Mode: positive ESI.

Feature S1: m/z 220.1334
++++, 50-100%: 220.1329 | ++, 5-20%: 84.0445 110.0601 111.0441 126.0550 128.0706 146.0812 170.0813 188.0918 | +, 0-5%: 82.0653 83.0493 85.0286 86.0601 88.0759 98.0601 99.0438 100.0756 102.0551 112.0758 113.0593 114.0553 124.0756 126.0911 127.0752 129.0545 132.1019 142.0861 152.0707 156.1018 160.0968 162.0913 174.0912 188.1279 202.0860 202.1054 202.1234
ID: Ion C13H18NO2+, likely [M+H]+ of C13H17NO2; structure open. (p = 0.79). Retention 1.2 min.
Annotated peaks: m/z 82.0653 C5H8N+; m/z 83.0493 C5H7O+; m/z 84.0445 C4H6NO+; m/z 85.0286 C4H5O2+; m/z 86.0601 C4H8NO+; m/z 88.0759 C4H10NO+; m/z 98.0601 C5H8NO+; m/z 99.0438 C5H7O2+; m/z 100.0756 C5H10NO+; m/z 102.0551 C4H8NO2+; m/z 110.0601 C6H8NO+; m/z 111.0441 C6H7O2+; m/z 112.0758 C6H10NO+; m/z 113.0593 C6H9O2+; m/z 114.0553 C5H8NO2+; m/z 124.0756 C7H10NO+ (loss of C6H8O); m/z 126.0550 C6H8NO2+ (loss of C7H10); m/z 126.0911 C7H12NO+ (loss of C6H6O); m/z 127.0752 C7H11O2+ (loss of C6H7N); m/z 128.0706 C6H10NO2+ (loss of C7H8); m/z 132.1019 C6H14NO2+ (loss of C7H4); m/z 142.0861 C7H12NO2+ (loss of C6H6); m/z 152.0707 C8H10NO2+ (loss of C5H8); m/z 156.1018 C8H14NO2+ (loss of C5H4); m/z 162.0913 C10H12NO+ (loss of C3H6O); m/z 174.0912 C11H12NO+ (loss of C2H6O); m/z 202.1234 C13H16NO+ (loss of H2O); m/z 220.1329 C13H18NO2+ precursor

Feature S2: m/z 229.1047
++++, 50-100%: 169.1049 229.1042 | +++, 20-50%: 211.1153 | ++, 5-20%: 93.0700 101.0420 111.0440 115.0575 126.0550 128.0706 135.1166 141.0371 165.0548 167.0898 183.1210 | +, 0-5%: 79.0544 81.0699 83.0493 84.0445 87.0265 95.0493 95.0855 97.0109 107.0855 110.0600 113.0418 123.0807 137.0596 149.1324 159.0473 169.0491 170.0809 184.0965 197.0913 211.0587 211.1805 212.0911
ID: Ion formula probably C9H18NaO5+. This spectrum alone may not be enough to confirm it. Retention 1.8 min.

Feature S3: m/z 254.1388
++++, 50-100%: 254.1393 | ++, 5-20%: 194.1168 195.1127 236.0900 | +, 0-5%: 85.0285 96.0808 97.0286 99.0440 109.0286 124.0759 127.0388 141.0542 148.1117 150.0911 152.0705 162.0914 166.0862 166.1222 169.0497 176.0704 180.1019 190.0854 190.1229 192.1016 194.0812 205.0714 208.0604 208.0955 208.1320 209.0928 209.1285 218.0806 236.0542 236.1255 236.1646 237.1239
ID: Ion formula probably C13H20NO4+. (p = 0.75). Retention 1.2 min.
Annotated peaks: m/z 85.0285 C4H5O2+; m/z 96.0808 C6H10N+; m/z 97.0286 C5H5O2+; m/z 99.0440 C5H7O2+; m/z 109.0286 C6H5O2+; m/z 124.0759 C7H10NO+; m/z 127.0388 C6H7O3+; m/z 141.0542 C7H9O3+; m/z 148.1117 C10H14N+; m/z 150.0911 C9H12NO+; m/z 152.0705 C8H10NO2+; m/z 162.0914 C10H12NO+ (loss of C3H8O3); m/z 166.0862 C9H12NO2+ (loss of C4H8O2); m/z 166.1222 C10H16NO+ (loss of C3H4O3); m/z 169.0497 C8H9O4+ (loss of C5H11N); m/z 176.0704 C10H10NO2+ (loss of C3H10O2); m/z 180.1019 C10H14NO2+ (loss of C3H6O2); m/z 190.0854 C11H12NO2+ (loss of C2H8O2); m/z 190.1229 C12H16NO+ (loss of CH2O2 + H2O); m/z 192.1016 C11H14NO2+ (loss of C2H6O2); m/z 194.0812 C10H12NO3+ (loss of C3H8O); m/z 194.1168 C11H16NO2+ (loss of C2H4O2); m/z 254.1393 C13H20NO4+ precursor

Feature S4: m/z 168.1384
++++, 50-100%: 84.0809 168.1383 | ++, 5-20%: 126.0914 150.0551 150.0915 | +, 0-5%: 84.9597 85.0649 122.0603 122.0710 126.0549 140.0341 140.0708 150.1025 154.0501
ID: Ion C10H18NO+, likely [M+H]+ of C10H17NO; structure open. (p = 0.73). Retention 1.4 min.
Annotated peaks: m/z 84.0809 C5H10N+ (loss of C5H8O); m/z 126.0914 C7H12NO+ (loss of C3H6); m/z 168.1383 C10H18NO+ precursor
Structure candidates for C10H17NO [M+H]+, most likely first: 3-methyl-N-pent-4-ynylbutanamide, C#CCCCNC(=O)CC(C)C 0.05; N-pent-4-ynylpentanamide, C#CCCCNC(=O)CCCC 0.05; not listed 0.90

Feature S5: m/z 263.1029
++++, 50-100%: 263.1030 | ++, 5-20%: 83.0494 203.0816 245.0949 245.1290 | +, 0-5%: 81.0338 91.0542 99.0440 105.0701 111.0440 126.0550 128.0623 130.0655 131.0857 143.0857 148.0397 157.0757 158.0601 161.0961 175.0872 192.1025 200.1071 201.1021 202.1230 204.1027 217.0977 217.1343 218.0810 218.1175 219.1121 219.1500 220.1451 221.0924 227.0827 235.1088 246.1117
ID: Ion formula C13H15N2O4+; adduct and structure open. A better scan would help confirm this. (p = 0.97). Retention 1.6 min.
Annotated peaks: m/z 81.0338 C5H5O+; m/z 83.0494 C5H7O+; m/z 91.0542 C7H7+; m/z 99.0440 C5H7O2+; m/z 105.0701 C8H9+; m/z 111.0440 C6H7O2+; m/z 126.0550 C6H8NO2+; m/z 128.0623 C10H8+•; m/z 130.0655 C9H8N+; m/z 131.0857 C10H11+; m/z 143.0857 C11H11+; m/z 148.0397 C8H6NO2+; m/z 157.0757 C10H9N2+; m/z 158.0601 C10H8NO+; m/z 161.0961 C11H13O+; m/z 175.0872 C10H11N2O+ (loss of C3H4O3); m/z 192.1025 C11H14NO2+ (loss of C2HNO2); m/z 201.1021 C12H13N2O+ (loss of CH2O3); m/z 203.0816 C11H11N2O2+ (loss of C2H4O2); m/z 204.1027 C12H14NO2+ (loss of CHNO2); m/z 217.0977 C12H13N2O2+ (loss of CH2O2); m/z 218.0810 C12H12NO3+ (loss of CH3NO); m/z 219.1121 C12H15N2O2+ (loss of CO2); m/z 221.0924 C11H13N2O3+ (loss of C2H2O); m/z 235.1088 C12H15N2O3+ (loss of CO); m/z 263.1030 C13H15N2O4+ precursor

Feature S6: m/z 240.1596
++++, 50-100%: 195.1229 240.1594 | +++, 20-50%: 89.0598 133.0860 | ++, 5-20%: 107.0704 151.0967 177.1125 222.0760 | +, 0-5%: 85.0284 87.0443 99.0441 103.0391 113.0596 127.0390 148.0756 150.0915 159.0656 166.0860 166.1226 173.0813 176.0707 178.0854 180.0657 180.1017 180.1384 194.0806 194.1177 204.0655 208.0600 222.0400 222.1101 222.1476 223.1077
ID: Ion formula C13H22NO3+; adduct and structure open. A better scan would help confirm this. Retention 1.6 min.

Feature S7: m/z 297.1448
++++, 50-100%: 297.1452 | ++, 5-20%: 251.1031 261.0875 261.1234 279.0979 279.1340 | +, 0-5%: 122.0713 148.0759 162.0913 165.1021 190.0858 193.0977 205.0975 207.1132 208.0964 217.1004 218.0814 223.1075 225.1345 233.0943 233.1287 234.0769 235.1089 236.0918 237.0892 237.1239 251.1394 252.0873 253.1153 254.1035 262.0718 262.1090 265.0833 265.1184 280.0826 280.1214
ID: Ion formula probably C14H21N2O5+. This ion alone may not settle the call. (p = 0.76). Retention 1.2 min.
Annotated peaks: m/z 148.0759 C9H10NO+; m/z 162.0913 C10H12NO+; m/z 165.1021 C9H13N2O+; m/z 190.0858 C11H12NO2+; m/z 193.0977 C10H13N2O2+; m/z 205.0975 C11H13N2O2+ (loss of C3H8O3); m/z 207.1132 C11H15N2O2+ (loss of C3H6O3); m/z 208.0964 C11H14NO3+ (loss of C3H7NO2); m/z 218.0814 C12H12NO3+ (loss of C2H9NO2); m/z 223.1075 C11H15N2O3+ (loss of C3H6O2); m/z 233.1287 C13H17N2O2+ (loss of CH2O2 + H2O); m/z 234.0769 C12H12NO4+ (loss of C2H9NO); m/z 236.0918 C12H14NO4+ (loss of C2H7NO); m/z 237.1239 C12H17N2O3+ (loss of C2H4O2); m/z 251.1031 C12H15N2O4+ (loss of C2H6O); m/z 251.1394 C13H19N2O3+ (loss of CH2O2); m/z 252.0873 C12H14NO5+ (loss of C2H7N); m/z 261.1234 C14H17N2O3+ (loss of 2 H2O); m/z 265.1184 C13H17N2O4+ (loss of CH4O); m/z 279.1340 C14H19N2O4+ (loss of H2O); m/z 297.1452 C14H21N2O5+ precursor

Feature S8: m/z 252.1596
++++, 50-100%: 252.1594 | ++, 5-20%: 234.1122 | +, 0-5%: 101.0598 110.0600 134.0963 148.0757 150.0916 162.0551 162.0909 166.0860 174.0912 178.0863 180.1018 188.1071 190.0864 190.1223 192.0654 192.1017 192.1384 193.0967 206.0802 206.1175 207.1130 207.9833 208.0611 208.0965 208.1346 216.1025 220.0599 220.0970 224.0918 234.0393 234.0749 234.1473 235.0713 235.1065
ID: Ion formula probably C14H22NO3+. Retention 1.3 min.

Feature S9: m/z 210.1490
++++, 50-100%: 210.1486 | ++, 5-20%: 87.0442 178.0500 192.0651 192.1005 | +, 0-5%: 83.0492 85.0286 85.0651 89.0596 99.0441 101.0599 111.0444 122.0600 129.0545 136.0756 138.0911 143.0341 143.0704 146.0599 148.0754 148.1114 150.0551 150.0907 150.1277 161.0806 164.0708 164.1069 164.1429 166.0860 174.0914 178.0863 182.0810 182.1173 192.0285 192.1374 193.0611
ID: Ion formula C12H20NO2+; adduct and structure open. Retention 1.4 min.

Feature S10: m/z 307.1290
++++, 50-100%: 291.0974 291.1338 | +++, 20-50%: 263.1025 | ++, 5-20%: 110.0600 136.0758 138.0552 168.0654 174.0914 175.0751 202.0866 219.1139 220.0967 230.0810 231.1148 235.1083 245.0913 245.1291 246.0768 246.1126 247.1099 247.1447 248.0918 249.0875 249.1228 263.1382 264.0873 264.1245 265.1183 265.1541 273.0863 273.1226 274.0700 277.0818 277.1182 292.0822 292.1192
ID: Ion formula C15H19N2O5+; adduct and structure open. A better scan would help confirm this. (p = 0.98). Retention 1.8 min.
Annotated peaks: m/z 110.0600 C6H8NO+; m/z 136.0758 C8H10NO+; m/z 138.0552 C7H8NO2+; m/z 168.0654 C8H10NO3+; m/z 174.0914 C11H12NO+; m/z 175.0751 C11H11O2+; m/z 202.0866 C12H12NO2+; m/z 219.1139 C12H15N2O2+ (loss of C3H4O3); m/z 220.0967 C12H14NO3+ (loss of C3H5NO2); m/z 230.0810 C13H12NO3+ (loss of C2H7NO2); m/z 235.1083 C12H15N2O3+ (loss of C3H4O2); m/z 245.0913 C13H13N2O3+ (loss of C2H6O2); m/z 245.1291 C14H17N2O2+ (loss of CH2O3); m/z 246.0768 C13H12NO4+ (loss of C2H7NO); m/z 246.1126 C14H16NO3+ (loss of CH3NO2); m/z 248.0918 C13H14NO4+ (loss of C2H5NO); m/z 249.0875 C12H13N2O4+ (loss of C3H6O); m/z 249.1228 C13H17N2O3+ (loss of C2H2O2); m/z 263.1025 C13H15N2O4+ (loss of C2H4O); m/z 263.1382 C14H19N2O3+ (loss of CO2); m/z 264.0873 C13H14NO5+ (loss of C2H5N); m/z 265.1183 C13H17N2O4+ (loss of C2H2O); m/z 273.0863 C14H13N2O4+ (loss of CH6O); m/z 277.0818 C13H13N2O5+ (loss of C2H6); m/z 277.1182 C14H17N2O4+ (loss of CH2O); m/z 291.0974 C14H15N2O5+ (loss of CH4)

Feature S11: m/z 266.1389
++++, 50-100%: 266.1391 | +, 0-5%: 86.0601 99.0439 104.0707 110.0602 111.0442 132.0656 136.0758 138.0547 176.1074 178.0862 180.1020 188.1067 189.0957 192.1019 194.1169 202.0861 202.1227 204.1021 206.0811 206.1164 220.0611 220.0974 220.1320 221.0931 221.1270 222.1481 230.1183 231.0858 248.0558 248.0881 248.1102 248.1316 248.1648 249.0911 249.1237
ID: Ion formula probably C14H20NO4+. A better scan would help confirm this. (p = 0.78). Retention 1.3 min.
Annotated peaks: m/z 86.0601 C4H8NO+; m/z 99.0439 C5H7O2+; m/z 104.0707 C4H10NO2+; m/z 110.0602 C6H8NO+; m/z 111.0442 C6H7O2+; m/z 132.0656 C5H10NO3+; m/z 136.0758 C8H10NO+; m/z 138.0547 C7H8NO2+; m/z 176.1074 C11H14NO+ (loss of C3H6O3); m/z 178.0862 C10H12NO2+ (loss of C4H8O2); m/z 180.1020 C10H14NO2+ (loss of C4H6O2); m/z 188.1067 C12H14NO+ (loss of C2H6O3); m/z 192.1019 C11H14NO2+ (loss of C3H6O2); m/z 194.1169 C11H16NO2+ (loss of C3H4O2); m/z 202.0861 C12H12NO2+ (loss of C2H8O2); m/z 202.1227 C13H16NO+ (loss of CH2O2 + H2O); m/z 204.1021 C12H14NO2+ (loss of C2H6O2); m/z 206.0811 C11H12NO3+ (loss of C3H8O); m/z 220.0974 C12H14NO3+ (loss of C2H6O); m/z 222.1481 C13H20NO2+ (loss of CO2); m/z 230.1183 C14H16NO2+ (loss of 2 H2O); m/z 266.1391 C14H20NO4+ precursor

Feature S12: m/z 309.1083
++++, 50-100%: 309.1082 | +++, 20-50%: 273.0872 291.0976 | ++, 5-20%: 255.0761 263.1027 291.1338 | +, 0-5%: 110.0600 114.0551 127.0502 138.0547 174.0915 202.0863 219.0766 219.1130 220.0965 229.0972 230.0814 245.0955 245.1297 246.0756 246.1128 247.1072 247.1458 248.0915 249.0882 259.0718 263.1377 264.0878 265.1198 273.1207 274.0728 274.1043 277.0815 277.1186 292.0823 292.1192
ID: Ion C14H17N2O6+, likely [M+H]+ of C14H16N2O6; structure open. (p = 0.87). Retention 1.5 min.
Annotated peaks: m/z 110.0600 C6H8NO+; m/z 127.0502 C5H7N2O2+; m/z 138.0547 C7H8NO2+; m/z 174.0915 C11H12NO+; m/z 202.0863 C12H12NO2+; m/z 219.0766 C11H11N2O3+ (loss of C3H6O3); m/z 219.1130 C12H15N2O2+ (loss of C2H2O4); m/z 229.0972 C13H13N2O2+ (loss of CH4O4); m/z 230.0814 C13H12NO3+ (loss of CH5NO3); m/z 246.0756 C13H12NO4+ (loss of CH5NO2); m/z 247.1072 C13H15N2O3+ (loss of CH2O3); m/z 255.0761 C14H11N2O3+ (loss of 3 H2O); m/z 263.1027 C13H15N2O4+ (loss of CH2O2); m/z 273.0872 C14H13N2O4+ (loss of 2 H2O); m/z 277.0815 C13H13N2O5+ (loss of CH4O); m/z 291.0976 C14H15N2O5+ (loss of H2O); m/z 292.0823 C14H14NO6+ (loss of NH3); m/z 309.1082 C14H17N2O6+ precursor

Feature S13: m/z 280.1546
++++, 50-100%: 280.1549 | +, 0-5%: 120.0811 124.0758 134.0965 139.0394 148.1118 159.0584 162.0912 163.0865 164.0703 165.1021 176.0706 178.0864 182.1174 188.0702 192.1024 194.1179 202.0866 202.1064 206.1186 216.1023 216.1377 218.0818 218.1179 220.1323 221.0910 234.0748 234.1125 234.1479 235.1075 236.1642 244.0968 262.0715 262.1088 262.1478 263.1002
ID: Ion formula C15H22NO4+; adduct and structure open. (p = 0.91). Retention 1.7 min.
Annotated peaks: m/z 120.0811 C8H10N+; m/z 124.0758 C7H10NO+; m/z 134.0965 C9H12N+; m/z 139.0394 C7H7O3+; m/z 148.1118 C10H14N+; m/z 162.0912 C10H12NO+; m/z 164.0703 C9H10NO2+; m/z 176.0706 C10H10NO2+; m/z 178.0864 C10H12NO2+; m/z 182.1174 C10H16NO2+ (loss of C5H6O2); m/z 192.1024 C11H14NO2+ (loss of C4H8O2); m/z 194.1179 C11H16NO2+ (loss of C4H6O2); m/z 202.0866 C12H12NO2+ (loss of C3H10O2); m/z 206.1186 C12H16NO2+ (loss of C3H6O2); m/z 216.1023 C13H14NO2+ (loss of C2H8O2); m/z 216.1377 C14H18NO+ (loss of CH2O2 + H2O); m/z 218.0818 C12H12NO3+ (loss of C3H10O); m/z 218.1179 C13H16NO2+ (loss of C2H6O2); m/z 220.1323 C13H18NO2+ (loss of C2H4O2); m/z 234.1125 C13H16NO3+ (loss of C2H6O); m/z 236.1642 C14H22NO2+ (loss of CO2); m/z 280.1549 C15H22NO4+ precursor

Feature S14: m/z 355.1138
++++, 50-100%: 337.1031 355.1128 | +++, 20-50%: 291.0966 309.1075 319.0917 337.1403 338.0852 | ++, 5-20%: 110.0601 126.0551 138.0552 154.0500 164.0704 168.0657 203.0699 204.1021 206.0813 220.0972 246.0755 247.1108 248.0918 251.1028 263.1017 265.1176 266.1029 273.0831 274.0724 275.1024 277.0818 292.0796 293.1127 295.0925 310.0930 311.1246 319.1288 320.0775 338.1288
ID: Ion C15H19N2O8+, likely [M+H]+ of C15H18N2O8; structure open. (p = 0.87). Retention 1.2 min.
Annotated peaks: m/z 110.0601 C6H8NO+; m/z 126.0551 C6H8NO2+; m/z 138.0552 C7H8NO2+; m/z 154.0500 C7H8NO3+; m/z 164.0704 C9H10NO2+; m/z 168.0657 C8H10NO3+; m/z 203.0699 C12H11O3+; m/z 204.1021 C12H14NO2+; m/z 206.0813 C11H12NO3+; m/z 220.0972 C12H14NO3+; m/z 246.0755 C13H12NO4+; m/z 248.0918 C13H14NO4+; m/z 251.1028 C12H15N2O4+; m/z 265.1176 C13H17N2O4+ (loss of C2H2O4); m/z 266.1029 C13H16NO5+ (loss of C2H3NO3); m/z 275.1024 C14H15N2O4+ (loss of CH4O4); m/z 277.0818 C13H13N2O5+ (loss of C2H6O3); m/z 293.1127 C14H17N2O5+ (loss of CH2O3); m/z 295.0925 C13H15N2O6+ (loss of C2H4O2); m/z 309.1075 C14H17N2O6+ (loss of CH2O2); m/z 310.0930 C14H16NO7+ (loss of CH3NO); m/z 311.1246 C14H19N2O6+ (loss of CO2); m/z 319.0917 C15H15N2O6+ (loss of 2 H2O); m/z 320.0775 C15H14NO7+ (loss of H2O + NH3); m/z 337.1031 C15H17N2O7+ (loss of H2O); m/z 355.1128 C15H19N2O8+ precursor

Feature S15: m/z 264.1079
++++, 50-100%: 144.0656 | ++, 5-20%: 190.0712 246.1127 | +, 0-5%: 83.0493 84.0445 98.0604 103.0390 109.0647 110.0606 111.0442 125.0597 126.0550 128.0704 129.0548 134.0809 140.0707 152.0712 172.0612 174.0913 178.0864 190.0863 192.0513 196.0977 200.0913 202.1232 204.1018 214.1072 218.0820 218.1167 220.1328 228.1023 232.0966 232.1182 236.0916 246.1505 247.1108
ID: Ion C10H18NO7+, likely [M+H]+ of C10H17NO7; structure open. (p = 0.75). Retention 1.3 min.
Annotated peaks: m/z 144.0656 C6H10NO3+; m/z 190.0712 C7H12NO5+ (loss of C3H6O2)
Structure candidates for C10H17NO7 [M+H]+, most likely first: CC(O)C(NC(CCCC(=O)O)C(=O)O)C(=O)O 0.09; 2-acetamido-5-(2,3-dihydroxypropoxy)-5-oxopentanoic acid, CC(=O)NC(CCC(=O)OCC(O)CO)C(=O)O 0.08; not listed 0.83

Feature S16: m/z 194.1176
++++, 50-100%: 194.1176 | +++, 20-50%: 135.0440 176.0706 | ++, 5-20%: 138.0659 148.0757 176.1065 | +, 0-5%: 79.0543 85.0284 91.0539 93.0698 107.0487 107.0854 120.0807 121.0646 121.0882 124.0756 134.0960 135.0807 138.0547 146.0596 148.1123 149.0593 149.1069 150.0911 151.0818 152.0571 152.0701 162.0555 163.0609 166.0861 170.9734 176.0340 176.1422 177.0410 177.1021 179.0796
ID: Ion C11H16NO2+, likely [M+H]+ of C11H15NO2; structure open. (p = 0.83). Retention 1.8 min.
Annotated peaks: m/z 85.0284 C4H5O2+; m/z 93.0698 C7H9+; m/z 107.0487 C7H7O+ (loss of C4H9NO); m/z 107.0854 C8H11+ (loss of C3H5NO2); m/z 134.0960 C9H12N+ (loss of C2H4O2); m/z 135.0440 C8H7O2+ (loss of C3H9N); m/z 135.0807 C9H11O+ (loss of C2H5NO); m/z 138.0547 C7H8NO2+ (loss of C4H8); m/z 148.0757 C9H10NO+ (loss of C2H6O); m/z 148.1123 C10H14N+ (loss of CH2O2); m/z 150.0911 C9H12NO+ (loss of C2H4O); m/z 152.0701 C8H10NO2+ (loss of C3H6); m/z 166.0861 C9H12NO2+ (loss of C2H4); m/z 176.1065 C11H14NO+ (loss of H2O); m/z 194.1176 C11H16NO2+ precursor

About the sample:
Source given for the study: environmental samples
MS platform: Q Exactive
This injection: material: seawater dissolved organic matter extract; setting: dark incubation experiment; extract: PPL solid-phase extraction, methanol eluate
Dataset: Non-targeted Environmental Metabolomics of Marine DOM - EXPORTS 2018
